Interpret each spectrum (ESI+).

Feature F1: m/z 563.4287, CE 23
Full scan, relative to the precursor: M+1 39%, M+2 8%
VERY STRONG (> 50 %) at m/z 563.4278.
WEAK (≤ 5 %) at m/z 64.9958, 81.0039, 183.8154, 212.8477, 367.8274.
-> Ion formula C32H60NaO6+; adduct and structure open. This ion alone may not settle the call. Observed at 9.7 min.

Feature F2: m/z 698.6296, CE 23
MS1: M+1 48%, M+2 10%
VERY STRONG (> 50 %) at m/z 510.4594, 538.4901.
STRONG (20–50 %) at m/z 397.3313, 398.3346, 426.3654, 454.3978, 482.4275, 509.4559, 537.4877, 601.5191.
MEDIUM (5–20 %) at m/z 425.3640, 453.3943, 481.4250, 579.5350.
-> Ion formula C42H84NO6+; adduct and structure open. Observed at 9.6 min.

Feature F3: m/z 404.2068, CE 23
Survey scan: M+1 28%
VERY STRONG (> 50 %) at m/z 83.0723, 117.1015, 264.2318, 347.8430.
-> Best ion formula, uncertain: C22H30NO6+. Observed at 9.6 min.

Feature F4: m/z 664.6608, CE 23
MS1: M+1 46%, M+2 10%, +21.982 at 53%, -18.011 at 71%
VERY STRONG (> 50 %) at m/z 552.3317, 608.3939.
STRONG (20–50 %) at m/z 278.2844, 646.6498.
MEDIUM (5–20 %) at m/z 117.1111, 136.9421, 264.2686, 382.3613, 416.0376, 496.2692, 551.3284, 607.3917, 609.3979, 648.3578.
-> Ion formula C43H86NO3+; adduct and structure open. Some main peaks are unassigned, so the spectrum may be mixed. Observed at 9.5 min.

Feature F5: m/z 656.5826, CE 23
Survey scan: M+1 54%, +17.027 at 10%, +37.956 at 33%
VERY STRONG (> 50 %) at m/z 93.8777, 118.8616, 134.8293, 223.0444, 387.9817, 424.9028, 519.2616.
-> Likely inorganic or metal-containing ion. Observed at 9.7 min.

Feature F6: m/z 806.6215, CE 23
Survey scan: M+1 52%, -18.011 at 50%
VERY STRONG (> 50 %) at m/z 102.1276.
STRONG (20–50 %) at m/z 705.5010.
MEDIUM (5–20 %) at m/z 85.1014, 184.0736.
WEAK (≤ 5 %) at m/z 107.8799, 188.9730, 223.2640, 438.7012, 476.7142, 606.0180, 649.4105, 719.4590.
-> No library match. No confident formula. Observed at 9.5 min.

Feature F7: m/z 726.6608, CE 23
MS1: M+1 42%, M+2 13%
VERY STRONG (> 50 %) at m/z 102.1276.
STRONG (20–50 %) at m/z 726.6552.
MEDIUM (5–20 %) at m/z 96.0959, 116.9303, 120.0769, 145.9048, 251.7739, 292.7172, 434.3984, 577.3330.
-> Best ion formula, uncertain: C44H88NO6+. A better scan would help confirm this. Observed at 9.6 min.

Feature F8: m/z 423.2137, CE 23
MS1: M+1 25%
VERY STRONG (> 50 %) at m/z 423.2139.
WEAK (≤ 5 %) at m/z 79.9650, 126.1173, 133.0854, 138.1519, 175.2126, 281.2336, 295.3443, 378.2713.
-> Best ion formula, uncertain: C24H32NaO5+. This ion alone may not settle the call. Observed at 9.7 min.

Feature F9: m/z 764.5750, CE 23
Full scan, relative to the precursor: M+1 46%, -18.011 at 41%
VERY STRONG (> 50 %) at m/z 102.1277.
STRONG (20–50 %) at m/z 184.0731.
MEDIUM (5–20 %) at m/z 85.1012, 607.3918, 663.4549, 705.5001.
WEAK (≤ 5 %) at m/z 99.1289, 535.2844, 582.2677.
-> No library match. No confident formula. Precursor loses C3H9N to 705.5001. Observed at 9.5 min.

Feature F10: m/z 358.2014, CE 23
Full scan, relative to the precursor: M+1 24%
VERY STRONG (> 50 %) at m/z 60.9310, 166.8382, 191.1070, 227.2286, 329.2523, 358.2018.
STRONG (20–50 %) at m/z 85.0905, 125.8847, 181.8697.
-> Best ion formula, uncertain: C21H28NO4+. Observed at 9.7 min.

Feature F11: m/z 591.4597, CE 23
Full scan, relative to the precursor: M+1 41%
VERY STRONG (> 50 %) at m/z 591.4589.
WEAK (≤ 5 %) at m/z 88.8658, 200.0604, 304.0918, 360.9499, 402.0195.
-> Best ion formula, uncertain: C34H64NaO6+. A better scan would help confirm this. Observed at 9.7 min.

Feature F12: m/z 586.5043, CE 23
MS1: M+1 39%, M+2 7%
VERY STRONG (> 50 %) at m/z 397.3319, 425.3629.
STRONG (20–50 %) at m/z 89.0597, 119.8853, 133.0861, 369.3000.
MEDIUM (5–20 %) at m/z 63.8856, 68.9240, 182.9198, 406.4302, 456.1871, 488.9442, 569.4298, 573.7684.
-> Ion C34H68NO6+, likely [M+NH4]+ of C34H64O6; structure open. Class: Glycerolipids. A better scan would help confirm this. Observed at 9.7 min.
Peaks:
369.3000 = C22H41O4+
397.3319 = C24H45O4+ (loss of C10H23NO2)
425.3629 = C26H49O4+ (loss of C8H19NO2)

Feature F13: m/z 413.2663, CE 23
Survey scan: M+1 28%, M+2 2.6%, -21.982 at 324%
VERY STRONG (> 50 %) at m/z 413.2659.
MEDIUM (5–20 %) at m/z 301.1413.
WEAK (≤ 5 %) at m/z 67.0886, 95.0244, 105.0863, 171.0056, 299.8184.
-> [M+Na]+ of C24H38O4; a weak lead is Dioctyl Phthalate, CCCCCCCCOC(=O)c1ccccc1C(=O)OCCCCCCCC or something close to it. Class: Benzene and substituted derivatives. Observed at 9.7 min.
Peaks:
301.1413 = C16H22NaO4+ (loss of C8H16)
413.2659 = precursor
Chance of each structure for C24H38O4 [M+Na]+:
0.53 Dioctyl Phthalate, CCCCCCCCOC(=O)c1ccccc1C(=O)OCCCCCCCC
0.07 Diisooctyl phthalate, CC(C)CCCCCOC(=O)c1ccccc1C(=O)OCCCCCC(C)C
0.03 CCCCCCC(C)OC(=O)c1ccccc1C(=O)OC(C)CCCCCC
0.37 none of these

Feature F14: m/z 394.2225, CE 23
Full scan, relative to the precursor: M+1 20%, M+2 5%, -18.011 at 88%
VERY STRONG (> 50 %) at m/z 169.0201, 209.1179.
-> Best ion formula, uncertain: C21H32NO6+. This ion alone may not settle the call. Observed at 9.7 min.
Peaks:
209.1179 = C12H17O3+ (loss of C9H15NO3)

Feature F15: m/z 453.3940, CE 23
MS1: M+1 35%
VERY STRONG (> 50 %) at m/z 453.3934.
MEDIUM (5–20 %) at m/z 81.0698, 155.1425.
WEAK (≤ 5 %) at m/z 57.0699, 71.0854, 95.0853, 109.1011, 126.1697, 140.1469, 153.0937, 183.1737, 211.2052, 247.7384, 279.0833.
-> Best ion formula, uncertain: C28H53O4+. Observed at 9.7 min.
Peaks:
57.0699 = C4H9+
71.0854 = C5H11+
81.0698 = C6H9+
95.0853 = C7H11+
109.1011 = C8H13+
155.1425 = C10H19O+
183.1737 = C12H23O+
211.2052 = C14H27O+
453.3934 = precursor

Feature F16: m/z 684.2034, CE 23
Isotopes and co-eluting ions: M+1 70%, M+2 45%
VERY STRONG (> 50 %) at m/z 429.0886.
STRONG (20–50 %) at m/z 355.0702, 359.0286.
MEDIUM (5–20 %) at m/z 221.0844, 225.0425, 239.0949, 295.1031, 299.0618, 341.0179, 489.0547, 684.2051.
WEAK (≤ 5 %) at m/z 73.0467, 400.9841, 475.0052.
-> Likely siloxane background ion. Observed at 9.6 min.

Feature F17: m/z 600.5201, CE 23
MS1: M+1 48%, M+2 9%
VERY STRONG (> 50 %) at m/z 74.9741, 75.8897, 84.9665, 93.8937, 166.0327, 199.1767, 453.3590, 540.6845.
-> Likely inorganic or metal-containing ion. Observed at 9.7 min.

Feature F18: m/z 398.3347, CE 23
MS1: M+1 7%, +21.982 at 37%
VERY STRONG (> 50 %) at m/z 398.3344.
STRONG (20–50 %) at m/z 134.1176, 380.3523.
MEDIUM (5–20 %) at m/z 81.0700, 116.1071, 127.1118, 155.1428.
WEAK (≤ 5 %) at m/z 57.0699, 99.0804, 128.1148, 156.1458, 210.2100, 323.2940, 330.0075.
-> Ion formula C24H45O4+; adduct and structure open. The selected precursor is its M+1 isotope peak. Observed at 9.6 min.

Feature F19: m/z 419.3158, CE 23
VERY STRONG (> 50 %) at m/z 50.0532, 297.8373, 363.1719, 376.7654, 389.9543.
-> Best ion formula, uncertain: C26H43O4+. A better scan would help confirm this. Some main peaks are unassigned, so the spectrum may be mixed. The spectrum may be mixed. Observed at 9.6 min.

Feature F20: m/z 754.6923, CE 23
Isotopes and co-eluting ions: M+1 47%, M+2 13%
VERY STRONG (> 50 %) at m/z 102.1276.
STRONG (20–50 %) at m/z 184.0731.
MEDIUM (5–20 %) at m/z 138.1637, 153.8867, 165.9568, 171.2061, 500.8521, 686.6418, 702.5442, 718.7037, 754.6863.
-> Best ion formula, uncertain: C46H92NO6+. A better scan would help confirm this. Observed at 9.6 min.
Peaks:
184.0731 = C9H12O4+•
754.6863 = precursor

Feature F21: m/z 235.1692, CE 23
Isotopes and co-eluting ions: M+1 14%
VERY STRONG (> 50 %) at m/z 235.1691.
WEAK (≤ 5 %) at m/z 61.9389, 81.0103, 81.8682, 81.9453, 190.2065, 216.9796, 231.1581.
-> Ion formula C15H23O2+; adduct and structure open. A better scan would help confirm this. Observed at 9.7 min.

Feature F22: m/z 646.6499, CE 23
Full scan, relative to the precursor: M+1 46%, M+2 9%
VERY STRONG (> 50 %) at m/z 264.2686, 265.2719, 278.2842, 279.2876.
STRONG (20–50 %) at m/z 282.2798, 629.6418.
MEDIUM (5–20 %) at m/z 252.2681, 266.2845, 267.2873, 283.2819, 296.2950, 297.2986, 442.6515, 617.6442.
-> Best ion formula, uncertain: C43H84NO2+. Class: Sphingolipids. Observed at 9.6 min.
Peaks:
252.2681 = C17H34N+
264.2686 = C18H34N+
266.2845 = C18H36N+
278.2842 = C19H36N+
282.2798 = C18H36NO+
296.2950 = C19H38NO+

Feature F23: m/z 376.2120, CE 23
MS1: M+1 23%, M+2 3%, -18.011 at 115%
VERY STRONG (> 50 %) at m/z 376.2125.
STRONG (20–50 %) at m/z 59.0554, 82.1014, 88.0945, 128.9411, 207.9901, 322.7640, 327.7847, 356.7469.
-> Best ion formula, uncertain: C21H30NO5+. A better scan would help confirm this. Some main peaks are unassigned, so the spectrum may be mixed. Observed at 9.7 min.

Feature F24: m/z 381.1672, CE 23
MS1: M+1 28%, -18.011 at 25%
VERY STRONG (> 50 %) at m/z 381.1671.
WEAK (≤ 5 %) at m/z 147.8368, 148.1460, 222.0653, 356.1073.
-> Best ion formula, uncertain: C21H26NaO5+. This ion alone may not settle the call. Observed at 9.7 min.

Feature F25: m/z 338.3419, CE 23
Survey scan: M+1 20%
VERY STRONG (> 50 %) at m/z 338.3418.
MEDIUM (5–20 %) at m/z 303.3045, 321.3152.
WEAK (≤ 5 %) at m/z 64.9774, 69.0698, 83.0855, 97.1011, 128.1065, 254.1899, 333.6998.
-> A weak lead: FA 22:1 amide, C22H43NO, [M+H]+. Observed at 9.6 min.
Peaks:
69.0698 = C5H9+
83.0855 = C6H11+
97.1011 = C7H13+
128.1065 = C7H14NO+
303.3045 = C22H39+ (loss of H2O + NH3)
321.3152 = C22H41O+ (loss of NH3)
338.3418 = precursor

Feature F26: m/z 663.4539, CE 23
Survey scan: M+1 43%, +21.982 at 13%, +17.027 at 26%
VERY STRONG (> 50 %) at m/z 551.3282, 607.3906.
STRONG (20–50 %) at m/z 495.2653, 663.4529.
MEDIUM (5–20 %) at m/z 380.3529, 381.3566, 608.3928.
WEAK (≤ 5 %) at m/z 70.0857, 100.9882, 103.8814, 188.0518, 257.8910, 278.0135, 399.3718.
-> [M+H]+ of C42H63O4P, probably Tris(2,4-di-tert-butylphenyl)phosphate, CC(C)(C)c1ccc(OP(=O)(Oc2ccc(C(C)(C)C)cc2C(C)(C)C)Oc2ccc(C(C)(C)C)cc2C(C)(C)C)c(C(C)(C)C)c1. Class: Organic phosphoric acids and derivatives. Observed at 9.5 min.
Peaks:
495.2653 = C30H40O4P+ (loss of C12H24)
551.3282 = C34H48O4P+ (loss of C8H16)
607.3906 = C38H56O4P+ (loss of C4H8)
663.4529 = precursor
Chance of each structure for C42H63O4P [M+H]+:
0.78 Tris(2,4-di-tert-butylphenyl)phosphate, CC(C)(C)c1ccc(OP(=O)(Oc2ccc(C(C)(C)C)cc2C(C)(C)C)Oc2ccc(C(C)(C)C)cc2C(C)(C)C)c(C(C)(C)C)c1
0.22 none of these

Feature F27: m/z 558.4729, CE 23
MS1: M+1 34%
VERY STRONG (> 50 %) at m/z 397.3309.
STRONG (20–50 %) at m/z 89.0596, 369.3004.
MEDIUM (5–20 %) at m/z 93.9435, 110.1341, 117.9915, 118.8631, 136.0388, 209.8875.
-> Best ion formula, uncertain: C32H64NO6+. Observed at 9.6 min.
Peaks:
369.3004 = C22H41O4+ (loss of C10H23NO2)
397.3309 = C24H45O4+ (loss of C8H19NO2)

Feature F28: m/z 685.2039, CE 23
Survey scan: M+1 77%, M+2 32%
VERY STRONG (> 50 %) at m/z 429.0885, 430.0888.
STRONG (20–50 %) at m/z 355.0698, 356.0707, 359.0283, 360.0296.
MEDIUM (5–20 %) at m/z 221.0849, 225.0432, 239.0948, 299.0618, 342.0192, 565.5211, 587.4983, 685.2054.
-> Likely siloxane background ion. Observed at 9.7 min.

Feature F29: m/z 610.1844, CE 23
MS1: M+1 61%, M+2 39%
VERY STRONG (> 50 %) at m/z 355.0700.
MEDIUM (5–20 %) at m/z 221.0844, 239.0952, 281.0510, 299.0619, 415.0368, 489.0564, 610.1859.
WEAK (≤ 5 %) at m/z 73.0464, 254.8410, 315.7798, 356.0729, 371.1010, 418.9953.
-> Likely siloxane background ion. Observed at 9.7 min.

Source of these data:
Source: Homo sapiens
Instrument: Thermo Orbitrap Exploris 240
Treatment: mock infection
Time: 24 hours post infection
Strain: HFF-hTERT fibroblasts
Material: cultured fibroblast cells
Sample metadata: sample source: Primary human fibroblast cells (HFF); infection status: Uninfected
Project: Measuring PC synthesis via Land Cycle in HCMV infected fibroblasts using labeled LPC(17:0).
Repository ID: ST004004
